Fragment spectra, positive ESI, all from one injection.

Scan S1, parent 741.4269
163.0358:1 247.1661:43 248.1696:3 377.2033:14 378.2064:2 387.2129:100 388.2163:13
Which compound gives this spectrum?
Formula candidates: C39H62N2NaO10+ (score 0.27, explains 94%). RT 4.5 min.

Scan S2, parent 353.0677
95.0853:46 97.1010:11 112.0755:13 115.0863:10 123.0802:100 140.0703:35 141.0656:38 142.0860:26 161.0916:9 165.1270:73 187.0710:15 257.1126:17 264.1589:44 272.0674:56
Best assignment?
Fragments with one fitting formula: 141.0656 C6H9N2O2+, 123.0802 C8H11O+, 95.0853 C7H11+. RT 4.0 min.

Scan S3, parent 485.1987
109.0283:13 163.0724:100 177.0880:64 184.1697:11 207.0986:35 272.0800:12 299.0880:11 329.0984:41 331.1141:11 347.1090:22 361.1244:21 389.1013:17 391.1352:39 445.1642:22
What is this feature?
Fragments with one fitting formula: 109.0283 C6H5O2+. RT 4.1 min.

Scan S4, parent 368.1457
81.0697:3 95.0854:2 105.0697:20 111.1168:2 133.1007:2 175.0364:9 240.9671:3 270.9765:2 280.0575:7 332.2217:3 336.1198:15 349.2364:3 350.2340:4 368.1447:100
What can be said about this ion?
Precursor loses CH4O to 336.1198. Ion formula probably C19H23NNaO5+. This ion alone may not settle the call. RT 4.3 min.

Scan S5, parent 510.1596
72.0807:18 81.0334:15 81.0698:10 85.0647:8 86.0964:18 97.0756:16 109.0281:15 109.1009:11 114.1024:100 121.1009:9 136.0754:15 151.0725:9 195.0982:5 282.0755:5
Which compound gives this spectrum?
Fragments with one fitting formula: 114.1024 C5H12N3+, 86.0964 C5H12N+, 72.0807 C4H10N+. Commonly read as 86.0964 (leucine or isoleucine immonium), though other structures fit. RT 4.4 min.

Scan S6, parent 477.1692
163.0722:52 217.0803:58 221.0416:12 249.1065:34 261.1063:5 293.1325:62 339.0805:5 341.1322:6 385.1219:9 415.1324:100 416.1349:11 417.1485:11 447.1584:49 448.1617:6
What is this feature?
Precursor loses CH2O to 447.1584, C2H4O2 to 417.1485. RT 4.1 min.

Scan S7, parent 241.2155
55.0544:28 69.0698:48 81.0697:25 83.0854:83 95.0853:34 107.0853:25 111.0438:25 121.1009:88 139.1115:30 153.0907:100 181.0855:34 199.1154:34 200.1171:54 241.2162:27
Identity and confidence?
Likely formula C15H28O2 ([M+H]+, ion C15H29O2+). RT 4.9 min.

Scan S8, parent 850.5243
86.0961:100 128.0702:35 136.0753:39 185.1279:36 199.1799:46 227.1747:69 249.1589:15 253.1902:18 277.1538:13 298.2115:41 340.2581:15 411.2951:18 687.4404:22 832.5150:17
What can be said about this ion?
Precursor loses H2O to 832.5150. Fragments with one fitting formula: 136.0753 C8H10NO+, 128.0702 C6H10NO2+, 86.0961 C5H12N+. Commonly read as 136.0753 (tyrosine immonium), 86.0961 (leucine or isoleucine immonium), though other structures fit. RT 4.7 min.

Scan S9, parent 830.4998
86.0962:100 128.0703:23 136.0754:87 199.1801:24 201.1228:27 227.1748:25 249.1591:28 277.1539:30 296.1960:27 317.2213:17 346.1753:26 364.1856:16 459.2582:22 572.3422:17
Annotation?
Likely formula C42H67N7O10 ([M+H]+, ion C42H68N7O10+). RT 4.9 min.

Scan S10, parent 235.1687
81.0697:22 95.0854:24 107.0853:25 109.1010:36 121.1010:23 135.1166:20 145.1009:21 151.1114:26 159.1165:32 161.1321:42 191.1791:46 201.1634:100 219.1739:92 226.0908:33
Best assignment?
Precursor loses CO2 to 191.1791. Composition C15H23O2+; not identified further. RT 4.0 min.

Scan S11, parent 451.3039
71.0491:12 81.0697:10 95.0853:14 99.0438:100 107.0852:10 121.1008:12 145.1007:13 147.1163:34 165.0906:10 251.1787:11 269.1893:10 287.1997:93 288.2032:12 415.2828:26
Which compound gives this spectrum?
Precursor loses 2 H2O to 415.2828. Ion formula probably C26H43O6+. RT 4.8 min.

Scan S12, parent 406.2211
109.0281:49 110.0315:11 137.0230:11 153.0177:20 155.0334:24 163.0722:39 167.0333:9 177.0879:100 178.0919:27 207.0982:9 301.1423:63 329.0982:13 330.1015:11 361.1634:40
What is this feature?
Precursor loses C2H7N to 361.1634. Ion formula probably C22H32NO6+. RT 5.1 min.

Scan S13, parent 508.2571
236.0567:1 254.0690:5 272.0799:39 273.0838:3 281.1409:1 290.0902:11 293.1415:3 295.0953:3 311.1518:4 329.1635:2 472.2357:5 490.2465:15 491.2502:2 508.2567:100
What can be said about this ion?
Precursor loses H2O to 490.2465, 2 H2O to 472.2357. RT 4.0 min.

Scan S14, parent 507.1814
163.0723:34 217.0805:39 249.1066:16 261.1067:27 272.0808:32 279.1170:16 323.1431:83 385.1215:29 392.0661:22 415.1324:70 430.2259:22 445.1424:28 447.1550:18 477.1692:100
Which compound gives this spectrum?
Unknown. RT 4.3 min.

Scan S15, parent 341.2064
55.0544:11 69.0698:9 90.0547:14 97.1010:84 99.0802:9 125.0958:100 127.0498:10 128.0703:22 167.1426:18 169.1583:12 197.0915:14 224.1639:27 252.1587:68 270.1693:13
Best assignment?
Ion formula probably C17H29N2O5+. RT 4.7 min.

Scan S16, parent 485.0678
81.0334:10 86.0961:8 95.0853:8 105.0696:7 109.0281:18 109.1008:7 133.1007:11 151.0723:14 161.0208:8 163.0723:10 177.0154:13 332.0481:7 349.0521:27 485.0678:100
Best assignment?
Fragments with one fitting formula: 133.1007 C10H13+, 109.0281 C6H5O2+, 81.0334 C5H5O+. RT 4.4 min.

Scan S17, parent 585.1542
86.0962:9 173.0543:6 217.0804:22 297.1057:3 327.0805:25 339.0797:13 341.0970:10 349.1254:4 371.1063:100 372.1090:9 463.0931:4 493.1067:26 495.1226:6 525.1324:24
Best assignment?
Precursor loses C2H4O2 to 525.1324. Fragments with one fitting formula: 86.0962 C5H12N+. RT 4.3 min.

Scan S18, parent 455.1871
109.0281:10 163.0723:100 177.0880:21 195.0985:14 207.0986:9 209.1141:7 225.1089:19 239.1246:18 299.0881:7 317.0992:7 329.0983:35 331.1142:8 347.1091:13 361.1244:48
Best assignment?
Fragments with one fitting formula: 109.0281 C6H5O2+. RT 4.1 min.

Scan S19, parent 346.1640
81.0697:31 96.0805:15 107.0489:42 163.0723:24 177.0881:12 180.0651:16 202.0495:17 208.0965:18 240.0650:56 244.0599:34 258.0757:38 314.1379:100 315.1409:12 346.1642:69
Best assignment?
Precursor loses CH4O to 314.1379. Ion formula probably C19H24NO5+. This scan alone may not settle the call. RT 4.3 min.

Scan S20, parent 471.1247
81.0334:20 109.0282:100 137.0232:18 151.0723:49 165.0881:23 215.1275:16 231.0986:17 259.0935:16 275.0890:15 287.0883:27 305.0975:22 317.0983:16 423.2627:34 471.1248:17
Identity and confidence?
Ion formula probably C22H24NaO10+. RT 4.2 min.

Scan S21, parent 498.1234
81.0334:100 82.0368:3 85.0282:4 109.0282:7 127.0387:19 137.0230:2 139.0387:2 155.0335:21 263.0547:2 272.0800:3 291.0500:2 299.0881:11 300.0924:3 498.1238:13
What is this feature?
Fragments with one fitting formula: 155.0335 C7H7O4+, 127.0387 C6H7O3+, 81.0334 C5H5O+. RT 4.0 min.

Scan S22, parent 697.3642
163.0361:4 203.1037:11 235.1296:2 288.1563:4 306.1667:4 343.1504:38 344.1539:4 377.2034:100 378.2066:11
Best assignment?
Formula candidates: C36H54N2NaO10+ (score 0.17, explains 100%). RT 4.5 min.

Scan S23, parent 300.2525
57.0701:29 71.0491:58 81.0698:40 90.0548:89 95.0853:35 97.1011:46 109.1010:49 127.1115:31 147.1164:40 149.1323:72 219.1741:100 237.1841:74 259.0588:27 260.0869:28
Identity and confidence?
Fragments with one fitting formula: 109.1010 C8H13+, 90.0548 C3H8NO2+, 71.0491 C4H7O+. Formula candidates: C17H34NO3+ (score 0.88, explains 88%). Top candidate: [M+H]+ of C17H33NO3. RT 4.1 min.

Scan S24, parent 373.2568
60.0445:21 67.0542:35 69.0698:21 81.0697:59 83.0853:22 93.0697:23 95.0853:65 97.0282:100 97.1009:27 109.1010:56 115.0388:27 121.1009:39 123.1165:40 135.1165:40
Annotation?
Likely formula C20H36O6 ([M+H]+, ion C20H37O6+). RT 4.8 min.

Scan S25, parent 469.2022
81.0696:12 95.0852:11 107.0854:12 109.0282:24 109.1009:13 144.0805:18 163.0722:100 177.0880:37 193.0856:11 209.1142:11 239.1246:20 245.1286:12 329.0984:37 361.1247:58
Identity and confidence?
Fragments with one fitting formula: 144.0805 C10H10N+, 109.1009 C8H13+, 109.0282 C6H5O2+. RT 4.6 min.

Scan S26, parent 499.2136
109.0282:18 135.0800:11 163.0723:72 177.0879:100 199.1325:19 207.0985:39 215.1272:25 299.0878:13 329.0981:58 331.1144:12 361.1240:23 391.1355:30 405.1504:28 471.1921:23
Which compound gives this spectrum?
Ion formula probably C22H36NaO11+. This ion alone may not settle the call. RT 4.6 min.

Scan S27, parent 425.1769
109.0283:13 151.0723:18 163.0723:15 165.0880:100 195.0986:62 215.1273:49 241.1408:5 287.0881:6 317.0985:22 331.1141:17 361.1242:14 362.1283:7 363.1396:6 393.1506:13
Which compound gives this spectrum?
Precursor loses CH4O to 393.1506. Fragments with one fitting formula: 109.0283 C6H5O2+. RT 4.1 min.

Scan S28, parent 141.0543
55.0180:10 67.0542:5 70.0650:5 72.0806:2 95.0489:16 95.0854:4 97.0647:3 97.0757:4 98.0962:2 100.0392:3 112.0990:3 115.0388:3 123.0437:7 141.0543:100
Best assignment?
Precursor loses H2O to 123.0437, CO2 to 97.0647, CH2O2 to 95.0489, C2H2O3 to 67.0542. Fragments with one fitting formula: 123.0437 C7H7O2+, 95.0489 C6H7O+, 55.0180 C3H3O+. RT 4.9 min.

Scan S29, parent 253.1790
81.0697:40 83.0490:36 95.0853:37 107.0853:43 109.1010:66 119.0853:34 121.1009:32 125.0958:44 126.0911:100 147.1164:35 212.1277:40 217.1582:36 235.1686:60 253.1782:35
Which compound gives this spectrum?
Precursor loses H2O to 235.1686, 2 H2O to 217.1582. Fragments with one fitting formula: 125.0958 C8H13O+, 109.1010 C8H13+, 107.0853 C8H11+. RT 4.2 min.

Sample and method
Species: Alternaria
MS platform: Q Exactive
Study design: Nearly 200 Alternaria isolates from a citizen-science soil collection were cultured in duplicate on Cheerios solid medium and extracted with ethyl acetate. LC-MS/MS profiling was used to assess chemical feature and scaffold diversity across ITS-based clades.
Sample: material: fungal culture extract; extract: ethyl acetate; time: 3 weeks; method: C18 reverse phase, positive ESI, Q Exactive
Project: Chemical and Genetic Fungal Diversity
Keywords: LCMS, ALTERNARIA
